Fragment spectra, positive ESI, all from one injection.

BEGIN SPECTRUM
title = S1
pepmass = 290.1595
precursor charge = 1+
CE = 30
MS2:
	m/z 169.0862 | height 100 | id C9H13O3+
	m/z 164.0678 | height 33
	m/z 127.0752 | height 42 | id C7H11O2+
	m/z 113.0596 | height 34 | id C6H9O2+
END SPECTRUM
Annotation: Composition C13H24NO6+; not identified further. A better scan would help confirm this. Estimated probability 0.91. Retention time: 7.1 min.

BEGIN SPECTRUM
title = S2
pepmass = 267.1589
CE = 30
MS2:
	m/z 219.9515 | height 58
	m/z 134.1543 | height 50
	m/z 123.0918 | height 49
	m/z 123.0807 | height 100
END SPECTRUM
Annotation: Best ion formula, uncertain: C15H23O4+. Much of the strong signal is not assigned to this ion. Retention time: 7.1 min.

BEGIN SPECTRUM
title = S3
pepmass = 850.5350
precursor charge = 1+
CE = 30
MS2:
	m/z 850.5316 | height 11 | id C48H78NNaO8P+ (precursor)
	m/z 791.4613 | height 19 | id C45H69NaO8P+ (loss of C3H9N)
	m/z 668.4725 | height 8
	m/z 667.4697 | height 100
	m/z 645.4882 | height 9 | id C43H65O4+
	m/z 184.0730 | height 12
	m/z 146.9816 | height 65 | id C2H5NaO4P+
END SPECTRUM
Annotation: C48H78NNaO8P+; most likely C48H78NO8P as [M+Na]+. No structure assigned. Class: Glycerophospholipids. Estimated probability 0.88. Retention time: 7.1 min.

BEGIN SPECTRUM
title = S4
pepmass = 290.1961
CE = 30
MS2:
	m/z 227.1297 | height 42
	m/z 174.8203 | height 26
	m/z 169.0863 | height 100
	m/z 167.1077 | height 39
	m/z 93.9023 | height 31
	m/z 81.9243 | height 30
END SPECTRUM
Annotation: Best ion formula, uncertain: C14H28NO5+. A better scan would help confirm this. Much of the strong signal is not assigned to this ion. The spectrum may be mixed. Retention time: 7.2 min.

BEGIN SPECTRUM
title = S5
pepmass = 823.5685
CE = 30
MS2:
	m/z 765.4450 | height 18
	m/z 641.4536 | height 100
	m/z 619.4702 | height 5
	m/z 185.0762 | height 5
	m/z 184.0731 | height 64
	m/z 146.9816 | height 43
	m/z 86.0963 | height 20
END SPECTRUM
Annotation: Tentatively the lipid PC 38:6;O (C46H80NO9P, [M+H]+). The selected precursor is its M+1 isotope peak. Estimated probability 0.66. Retention time: 7.1 min.

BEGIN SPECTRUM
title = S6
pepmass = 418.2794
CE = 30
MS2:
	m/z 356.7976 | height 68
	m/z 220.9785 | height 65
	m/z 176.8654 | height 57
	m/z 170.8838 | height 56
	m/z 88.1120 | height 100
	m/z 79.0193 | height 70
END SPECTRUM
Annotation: Best ion formula, uncertain: C21H40NO7+. A better scan would help confirm this. Much of the strong signal is not assigned to this ion. The spectrum may be mixed. Retention time: 7.1 min.

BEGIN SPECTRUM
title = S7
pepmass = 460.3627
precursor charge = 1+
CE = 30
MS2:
	m/z 383.3155 | height 54 | id C23H43O4+ (loss of C2H7NO2)
	m/z 254.9330 | height 31
	m/z 225.8740 | height 28
	m/z 223.9997 | height 26
	m/z 188.0856 | height 26
	m/z 168.9055 | height 29
	m/z 163.8417 | height 25
	m/z 159.0655 | height 100 | id C7H11O4+
	m/z 153.0561 | height 32
	m/z 119.0860 | height 49 | id C9H11+
	m/z 88.1121 | height 48
END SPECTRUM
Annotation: Best ion formula, uncertain: C25H50NO6+. Estimated probability 0.69. The spectrum may be mixed. Retention time: 7.1 min.

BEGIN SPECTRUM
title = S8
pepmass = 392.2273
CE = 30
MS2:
	m/z 167.0338 | height 8 | id C8H7O4+
	m/z 150.0260 | height 49
	m/z 149.0228 | height 100 | id C8H5O3+
	m/z 123.0806 | height 11 | id C8H11O+
	m/z 113.0595 | height 9 | id C6H9O2+
	m/z 99.0435 | height 8 | id C5H7O2+
	m/z 88.1120 | height 18
	m/z 71.0855 | height 13 | id C5H11+
	m/z 57.0699 | height 19 | id C4H9+
END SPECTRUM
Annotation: Best ion formula, uncertain: C18H34NO8+. The call may need more than this one scan. Estimated probability 0.63. The spectrum may be mixed. Retention time: 7.1 min.

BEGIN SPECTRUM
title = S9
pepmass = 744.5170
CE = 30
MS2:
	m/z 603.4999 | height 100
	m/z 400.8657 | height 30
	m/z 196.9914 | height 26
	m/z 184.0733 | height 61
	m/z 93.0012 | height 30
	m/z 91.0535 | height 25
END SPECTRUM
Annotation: Best ion formula, uncertain: C40H75NO9P+. Retention time: 7.1 min.

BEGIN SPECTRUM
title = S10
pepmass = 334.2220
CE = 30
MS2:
	m/z 268.9290 | height 36
	m/z 239.9284 | height 39
	m/z 115.0755 | height 55 | id C6H11O2+
	m/z 113.0597 | height 73 | id C6H9O2+
	m/z 101.0593 | height 91 | id C5H9O2+
	m/z 97.0645 | height 100 | id C6H9O+
	m/z 57.0336 | height 37 | id C3H5O+
END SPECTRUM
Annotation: Best ion formula, uncertain: C16H32NO6+. Estimated probability 0.89. The spectrum may be mixed. Retention time: 7.1 min.

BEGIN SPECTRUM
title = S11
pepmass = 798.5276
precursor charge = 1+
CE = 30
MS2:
	m/z 725.7773 | height 6
	m/z 617.4557 | height 10 | id C41H61O4+
	m/z 184.0932 | height 7
	m/z 184.0731 | height 100 | id C5H15NO4P+
	m/z 146.9821 | height 18
	m/z 86.0967 | height 10 | id C5H12N+
END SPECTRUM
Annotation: Likely the lipid PS 37:4 (C43H76NO10P, [M+H]+). Estimated probability 0.86. Retention time: 7.1 min.

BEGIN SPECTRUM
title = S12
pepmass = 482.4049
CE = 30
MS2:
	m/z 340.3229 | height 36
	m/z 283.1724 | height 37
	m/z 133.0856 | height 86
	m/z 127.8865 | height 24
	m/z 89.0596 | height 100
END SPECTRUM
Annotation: C25H56NO7+; most likely C25H52O7 as [M+NH4]+. No structure assigned. A better scan would help confirm this. Estimated probability 0.92. The spectrum may be mixed. Retention time: 7.1 min.
Chance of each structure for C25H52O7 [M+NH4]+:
30% CCCCCCCCCCCCCOCCOCCOCCOCCOCCOCCO
4% CCCCCCCCCCCC(C)OCCOCCOCCOCCOCCOCCO (in silico)
3% CC(C)CCCCCCCCCCOCCOCCOCCOCCOCCOCCO
63% none of these

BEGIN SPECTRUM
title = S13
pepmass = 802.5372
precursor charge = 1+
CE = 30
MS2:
	m/z 184.0733 | height 100 | id C5H15NO4P+
END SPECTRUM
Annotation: C46H77NO8P+; most likely C46H76NO8P as [M+H]+. No structure assigned. Estimated probability 0.85. Retention time: 7.1 min.

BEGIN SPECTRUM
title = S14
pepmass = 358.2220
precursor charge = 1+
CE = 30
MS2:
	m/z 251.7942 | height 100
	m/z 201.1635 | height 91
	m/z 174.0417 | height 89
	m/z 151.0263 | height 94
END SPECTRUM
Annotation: Best ion formula, uncertain: C18H32NO6+. A better scan would help confirm this. Much of the strong signal is not assigned to this ion. The spectrum may be mixed. Retention time: 7.1 min.

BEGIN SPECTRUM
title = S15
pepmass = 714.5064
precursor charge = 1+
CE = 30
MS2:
	m/z 184.0731 | height 100 | id C5H15NO4P+
END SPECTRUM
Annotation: Best ion formula, uncertain: C39H73NO8P+. Class: Glycerophospholipids. Estimated probability 0.85. Retention time: 7.1 min.

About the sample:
Instrument: Thermo Orbitrap ID-X Tribrid
This injection: run type: pooled QC; method: positive mode lipidomics, C18; material: Worms; chromatography: Reversed phase; Thermo Accucore Vanquish C18+ UHPLC (100 x 2.1mm, 1.5um)
Title: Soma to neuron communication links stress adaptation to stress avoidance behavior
